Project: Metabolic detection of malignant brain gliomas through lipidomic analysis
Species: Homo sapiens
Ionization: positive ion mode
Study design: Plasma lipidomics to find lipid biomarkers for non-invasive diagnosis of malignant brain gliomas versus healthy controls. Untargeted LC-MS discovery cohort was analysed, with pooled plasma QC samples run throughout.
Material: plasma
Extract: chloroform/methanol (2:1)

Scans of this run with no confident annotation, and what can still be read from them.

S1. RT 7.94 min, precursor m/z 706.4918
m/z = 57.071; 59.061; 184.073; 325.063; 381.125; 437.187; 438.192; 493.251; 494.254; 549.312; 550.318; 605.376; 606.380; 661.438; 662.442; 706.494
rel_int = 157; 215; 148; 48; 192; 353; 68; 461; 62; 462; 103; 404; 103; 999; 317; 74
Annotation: Neutral losses: C2H7N to 661.438. Fragments with one fitting formula: 59.061 C2H7N2+, 57.071 C4H9+.

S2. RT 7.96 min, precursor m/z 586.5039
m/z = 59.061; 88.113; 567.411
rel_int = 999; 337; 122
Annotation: Fragments with one fitting formula: 88.113 C5H14N+, 59.061 C2H7N2+.

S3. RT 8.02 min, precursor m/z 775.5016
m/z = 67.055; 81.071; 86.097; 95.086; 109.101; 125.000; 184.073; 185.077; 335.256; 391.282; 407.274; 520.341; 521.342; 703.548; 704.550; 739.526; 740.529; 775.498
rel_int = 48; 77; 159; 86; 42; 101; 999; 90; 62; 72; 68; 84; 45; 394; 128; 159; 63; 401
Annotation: Neutral losses: HCl to 739.526. Fragments with one fitting formula: 95.086 C7H11+, 86.097 C5H12N+, 81.071 C6H9+.
